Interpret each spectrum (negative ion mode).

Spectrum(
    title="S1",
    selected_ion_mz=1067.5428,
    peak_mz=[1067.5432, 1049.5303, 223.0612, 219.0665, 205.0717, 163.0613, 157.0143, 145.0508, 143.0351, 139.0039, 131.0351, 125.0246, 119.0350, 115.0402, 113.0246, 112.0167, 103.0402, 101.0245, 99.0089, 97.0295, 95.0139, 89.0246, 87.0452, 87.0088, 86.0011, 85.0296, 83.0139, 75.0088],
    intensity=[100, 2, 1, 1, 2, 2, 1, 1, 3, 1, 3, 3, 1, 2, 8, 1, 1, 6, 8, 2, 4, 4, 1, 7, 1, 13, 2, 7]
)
[M-H]- of C54H84O21; probably Soyasaponin bg, CC1=C(O)C(=O)CC(OC2CC(C)(C)CC3C4=CCC5C6(C)CCC(OC7OC(C(=O)O)C(O)C(O)C7OC7OC(CO)C(O)C(O)C7OC7OC(C)C(O)C(O)C7O)C(C)(CO)C6CCC5(C)C4(C)CCC23C)O1 or a near isomer. Likely class: Prenol lipids. Energy setting: 27.5.
Chance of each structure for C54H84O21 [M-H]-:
- Soyasaponin bg, CC1=C(O)C(=O)CC(OC2CC(C)(C)CC3C4=CCC5C6(C)CCC(OC7OC(C(=O)O)C(O)C(O)C7OC7OC(CO)C(O)C(O)C7OC7OC(C)C(O)C(O)C7O)C(C)(CO)C6CCC5(C)C4(C)CCC23C)O1 0.43
- CC1=C(O)C(=O)CC(OC2CC(C)(C)CC3C4=CCC5C6(C)CCC(OC7OC(CO)C(O)C(O)C7OC7OC(CO)C(O)C(O)C7OC7OC(C)C(O)C(O)C7O)C(C)(C)C6CCC5(C)C4(C)CCC23C(=O)O)O1 0.03
- something else 0.54
Assigned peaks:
- m/z 75.0088 C2H3O3-
- m/z 83.0139 C4H3O2-
- m/z 85.0296 C4H5O2-
- m/z 87.0088 C3H3O3-
- m/z 87.0452 C4H7O2-
- m/z 89.0246 C3H5O3-
- m/z 95.0139 C5H3O2-
- m/z 97.0295 C5H5O2-
- m/z 99.0089 C4H3O3-
- m/z 101.0245 C4H5O3-
- m/z 103.0402 C4H7O3-
- m/z 113.0246 C5H5O3-
- m/z 115.0402 C5H7O3-
- m/z 119.0350 C4H7O4-
- m/z 125.0246 C6H5O3-
- m/z 131.0351 C5H7O4-
- m/z 143.0351 C6H7O4-
- m/z 145.0508 C6H9O4-
- m/z 157.0143 C6H5O5-
- m/z 163.0613 C6H11O5-
- m/z 205.0717 C8H13O6-
- m/z 219.0665 C12H11O4-
- m/z 223.0612 C11H11O5-
- m/z 1067.5432 C54H83O21- precursor

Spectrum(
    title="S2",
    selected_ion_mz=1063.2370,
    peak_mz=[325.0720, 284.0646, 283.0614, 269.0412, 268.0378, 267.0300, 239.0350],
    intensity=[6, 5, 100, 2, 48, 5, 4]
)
Ion formula probably C50H47O26-. Energy setting: 27.5.
Assigned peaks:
- m/z 268.0378 C15H8O5-•
- m/z 283.0614 C16H11O5-
- m/z 325.0720 C18H13O6-

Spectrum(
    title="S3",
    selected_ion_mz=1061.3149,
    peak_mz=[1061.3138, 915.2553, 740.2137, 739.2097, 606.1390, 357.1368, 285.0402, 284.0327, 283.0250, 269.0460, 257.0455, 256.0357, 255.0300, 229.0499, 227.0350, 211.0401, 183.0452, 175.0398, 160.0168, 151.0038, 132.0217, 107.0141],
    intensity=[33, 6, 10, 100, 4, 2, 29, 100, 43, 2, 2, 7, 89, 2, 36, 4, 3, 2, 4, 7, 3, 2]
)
Ion C49H57O26-, likely [M-H]- of C49H58O26; structure open. Likely class: Flavonoids. Energy setting: 27.5.
Assigned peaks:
- m/z 227.0350 C13H7O4-
- m/z 284.0327 C15H8O6-•
- m/z 285.0402 C15H9O6-
- m/z 739.2097 C33H39O19-
- m/z 915.2553 C43H47O22- loss of C6H10O4
- m/z 1061.3138 C49H57O26- precursor

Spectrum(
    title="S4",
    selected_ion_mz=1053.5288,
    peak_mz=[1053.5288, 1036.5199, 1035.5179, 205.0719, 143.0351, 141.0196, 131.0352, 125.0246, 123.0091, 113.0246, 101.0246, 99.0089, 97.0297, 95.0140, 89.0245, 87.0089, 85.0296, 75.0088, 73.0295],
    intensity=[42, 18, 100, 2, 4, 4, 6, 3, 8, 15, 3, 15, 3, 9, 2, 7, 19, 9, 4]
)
Ion C53H81O21-, likely [M-H]- of C53H82O21; structure open. Energy setting: 27.5.
Assigned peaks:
- m/z 75.0088 C2H3O3-
- m/z 85.0296 C4H5O2-
- m/z 87.0089 C3H3O3-
- m/z 95.0140 C5H3O2-
- m/z 99.0089 C4H3O3-
- m/z 113.0246 C5H5O3-
- m/z 131.0352 C5H7O4-
- m/z 143.0351 C6H7O4-
- m/z 1035.5179 C53H79O20- loss of H2O
- m/z 1053.5288 C53H81O21- precursor

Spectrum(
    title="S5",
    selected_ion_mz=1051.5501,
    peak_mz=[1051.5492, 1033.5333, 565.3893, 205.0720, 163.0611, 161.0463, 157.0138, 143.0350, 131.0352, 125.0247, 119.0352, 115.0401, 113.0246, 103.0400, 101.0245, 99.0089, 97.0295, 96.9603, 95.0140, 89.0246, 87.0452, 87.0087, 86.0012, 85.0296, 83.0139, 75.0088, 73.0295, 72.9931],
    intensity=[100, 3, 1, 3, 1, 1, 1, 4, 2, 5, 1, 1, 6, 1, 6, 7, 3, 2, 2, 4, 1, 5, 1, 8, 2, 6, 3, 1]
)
Ion C54H83O20-, likely [M-H]- of C54H84O20; structure open. Energy setting: 27.5.
Assigned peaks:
- m/z 72.9931 C2HO3-
- m/z 73.0295 C3H5O2-
- m/z 75.0088 C2H3O3-
- m/z 83.0139 C4H3O2-
- m/z 85.0296 C4H5O2-
- m/z 87.0087 C3H3O3-
- m/z 87.0452 C4H7O2-
- m/z 89.0246 C3H5O3-
- m/z 95.0140 C5H3O2-
- m/z 97.0295 C5H5O2-
- m/z 99.0089 C4H3O3-
- m/z 101.0245 C4H5O3-
- m/z 103.0400 C4H7O3-
- m/z 113.0246 C5H5O3-
- m/z 115.0401 C5H7O3-
- m/z 119.0352 C4H7O4-
- m/z 125.0247 C6H5O3-
- m/z 131.0352 C5H7O4-
- m/z 143.0350 C6H7O4-
- m/z 157.0138 C6H5O5-
- m/z 161.0463 C6H9O5-
- m/z 163.0611 C6H11O5-
- m/z 205.0720 C8H13O6-
- m/z 1051.5492 C54H83O20- precursor

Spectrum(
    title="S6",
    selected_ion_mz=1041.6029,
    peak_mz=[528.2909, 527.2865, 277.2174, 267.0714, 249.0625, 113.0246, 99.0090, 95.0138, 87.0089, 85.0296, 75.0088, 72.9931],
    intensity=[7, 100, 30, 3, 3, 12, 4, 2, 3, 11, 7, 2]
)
Low-mass fragments fit 113.0246 C5H5O3-, 85.0296 C4H5O2-, 75.0088 C2H3O3-. Energy setting: 27.5.

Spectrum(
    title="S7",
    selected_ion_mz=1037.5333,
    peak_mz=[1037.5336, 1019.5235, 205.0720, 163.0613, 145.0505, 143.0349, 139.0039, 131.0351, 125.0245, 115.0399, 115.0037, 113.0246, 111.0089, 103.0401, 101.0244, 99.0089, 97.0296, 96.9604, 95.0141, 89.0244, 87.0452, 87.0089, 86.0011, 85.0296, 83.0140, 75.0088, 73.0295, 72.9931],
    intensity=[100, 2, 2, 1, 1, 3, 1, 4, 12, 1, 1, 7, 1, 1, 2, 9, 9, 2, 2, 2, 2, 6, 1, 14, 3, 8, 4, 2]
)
Tentatively 3-Rha(1-2)Ara(1-2)GluA-22-DDMP Soyasaponenol B (NMR), CC1=C(O)C(=O)CC(OC2CC(C)(C)CC3C4=CCC5C6(C)CCC(OC7OC(C(=O)O)C(O)C(O)C7OC7OCC(O)C(O)C7OC7OC(C)C(O)C(O)C7O)C(C)(CO)C6CCC5(C)C4(C)CCC23C)O1 or a related isomer (C53H82O20, [M-H]-). Energy setting: 27.5.
Chance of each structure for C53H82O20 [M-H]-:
- 3-Rha(1-2)Ara(1-2)GluA-22-DDMP Soyasaponenol B (NMR), CC1=C(O)C(=O)CC(OC2CC(C)(C)CC3C4=CCC5C6(C)CCC(OC7OC(C(=O)O)C(O)C(O)C7OC7OCC(O)C(O)C7OC7OC(C)C(O)C(O)C7O)C(C)(CO)C6CCC5(C)C4(C)CCC23C)O1 0.16
- Cc1c(CCC(C)COC2OC(CO)C(O)C(O)C2O)ccc2c1C1(C)CCC3C(CC=C4CC(OC5OC(CO)C(O)C(OC6OC(C)C(O)C(O)C6O)C5OC5OC(C)C(O)C(O)C5O)CCC43C)C1C2 0.06
- something else 0.78
Assigned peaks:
- m/z 72.9931 C2HO3-
- m/z 73.0295 C3H5O2-
- m/z 75.0088 C2H3O3-
- m/z 83.0140 C4H3O2-
- m/z 85.0296 C4H5O2-
- m/z 87.0089 C3H3O3-
- m/z 87.0452 C4H7O2-
- m/z 89.0244 C3H5O3-
- m/z 95.0141 C5H3O2-
- m/z 97.0296 C5H5O2-
- m/z 99.0089 C4H3O3-
- m/z 101.0244 C4H5O3-
- m/z 103.0401 C4H7O3-
- m/z 113.0246 C5H5O3-
- m/z 115.0037 C4H3O4-
- m/z 115.0399 C5H7O3-
- m/z 125.0245 C6H5O3-
- m/z 131.0351 C5H7O4-
- m/z 143.0349 C6H7O4-
- m/z 163.0613 C6H11O5-
- m/z 205.0720 C8H13O6-
- m/z 1019.5235 C53H79O19- loss of H2O
- m/z 1037.5336 C53H81O20- precursor

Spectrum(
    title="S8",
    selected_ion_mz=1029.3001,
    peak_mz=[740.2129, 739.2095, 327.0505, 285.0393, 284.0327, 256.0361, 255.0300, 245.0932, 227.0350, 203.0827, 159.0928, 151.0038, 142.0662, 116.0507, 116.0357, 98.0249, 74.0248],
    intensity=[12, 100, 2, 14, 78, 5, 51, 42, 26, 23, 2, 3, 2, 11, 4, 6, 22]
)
Low-mass fragments fit 116.0507 C8H6N-, 98.0249 C4H4NO2-, 74.0248 C2H4NO2-. Possible markers: 74.0248 (glycinate). Energy setting: 27.5.

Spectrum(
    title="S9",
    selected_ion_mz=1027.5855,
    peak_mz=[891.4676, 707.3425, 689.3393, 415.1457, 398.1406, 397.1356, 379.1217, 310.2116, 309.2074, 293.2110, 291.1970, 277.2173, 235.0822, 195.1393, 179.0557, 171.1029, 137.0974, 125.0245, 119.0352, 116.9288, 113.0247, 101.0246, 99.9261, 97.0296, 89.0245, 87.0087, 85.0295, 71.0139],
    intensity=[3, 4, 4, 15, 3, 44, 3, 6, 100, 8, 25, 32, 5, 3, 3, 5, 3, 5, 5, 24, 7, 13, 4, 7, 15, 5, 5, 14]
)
Low-mass fragments fit 119.0352 C4H7O4-, 113.0247 C5H5O3-, 101.0246 C4H5O3-, 97.0296 C5H5O2-, 89.0245 C3H5O3-, 85.0295 C4H5O2-, 71.0139 C3H3O2-. Energy setting: 27.5.

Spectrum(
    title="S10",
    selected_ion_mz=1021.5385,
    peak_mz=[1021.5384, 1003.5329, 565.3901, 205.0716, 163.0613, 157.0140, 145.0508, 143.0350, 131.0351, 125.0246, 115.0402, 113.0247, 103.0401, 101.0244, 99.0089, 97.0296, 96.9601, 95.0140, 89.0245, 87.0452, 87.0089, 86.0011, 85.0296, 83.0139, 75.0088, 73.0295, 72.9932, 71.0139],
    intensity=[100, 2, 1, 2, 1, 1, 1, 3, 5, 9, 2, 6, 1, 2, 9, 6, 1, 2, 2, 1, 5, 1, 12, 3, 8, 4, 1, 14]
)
Ion formula probably C53H81O19-. Energy setting: 27.5.
Assigned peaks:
- m/z 71.0139 C3H3O2-
- m/z 72.9932 C2HO3-
- m/z 73.0295 C3H5O2-
- m/z 75.0088 C2H3O3-
- m/z 83.0139 C4H3O2-
- m/z 85.0296 C4H5O2-
- m/z 87.0089 C3H3O3-
- m/z 87.0452 C4H7O2-
- m/z 89.0245 C3H5O3-
- m/z 95.0140 C5H3O2-
- m/z 97.0296 C5H5O2-
- m/z 99.0089 C4H3O3-
- m/z 101.0244 C4H5O3-
- m/z 103.0401 C4H7O3-
- m/z 113.0247 C5H5O3-
- m/z 115.0402 C5H7O3-
- m/z 125.0246 C6H5O3-
- m/z 131.0351 C5H7O4-
- m/z 143.0350 C6H7O4-
- m/z 157.0140 C6H5O5-
- m/z 163.0613 C6H11O5-
- m/z 205.0716 C8H13O6-
- m/z 565.3901 C36H53O5-
- m/z 1021.5384 C53H81O19- precursor

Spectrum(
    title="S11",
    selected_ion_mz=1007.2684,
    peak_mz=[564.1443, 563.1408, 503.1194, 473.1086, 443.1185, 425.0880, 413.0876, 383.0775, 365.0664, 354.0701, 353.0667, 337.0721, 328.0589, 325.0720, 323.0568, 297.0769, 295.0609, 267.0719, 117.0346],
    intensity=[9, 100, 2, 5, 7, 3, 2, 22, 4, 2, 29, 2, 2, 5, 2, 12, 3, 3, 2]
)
Ion formula probably C45H51O26-. Energy setting: 27.5.
Assigned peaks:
- m/z 297.0769 C17H13O5-
- m/z 325.0720 C18H13O6-
- m/z 353.0667 C19H13O7-
- m/z 383.0775 C20H15O8-
- m/z 473.1086 C23H21O11-
- m/z 563.1408 C26H27O14-

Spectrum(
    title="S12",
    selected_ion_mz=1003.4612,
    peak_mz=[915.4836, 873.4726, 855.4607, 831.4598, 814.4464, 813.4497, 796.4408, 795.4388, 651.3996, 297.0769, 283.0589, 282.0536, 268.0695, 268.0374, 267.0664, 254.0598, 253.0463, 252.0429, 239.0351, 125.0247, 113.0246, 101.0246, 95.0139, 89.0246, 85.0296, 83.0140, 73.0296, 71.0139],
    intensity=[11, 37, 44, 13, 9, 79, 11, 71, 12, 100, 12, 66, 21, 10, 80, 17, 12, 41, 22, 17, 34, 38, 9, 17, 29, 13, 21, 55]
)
Low-mass fragments fit 125.0247 C6H5O3-, 113.0246 C5H5O3-, 101.0246 C4H5O3-, 95.0139 C5H3O2-, 89.0246 C3H5O3-, 85.0296 C4H5O2-, 83.0140 C4H3O2-, 73.0296 C3H5O2-, 71.0139 C3H3O2-. Possible markers: 113.0246 (hexuronic acid or hexose fragment), 89.0246 (lactate). Energy setting: 27.5.

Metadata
Study organism: Amorpha fruticosa
Acquired on: Q Exactive
Study: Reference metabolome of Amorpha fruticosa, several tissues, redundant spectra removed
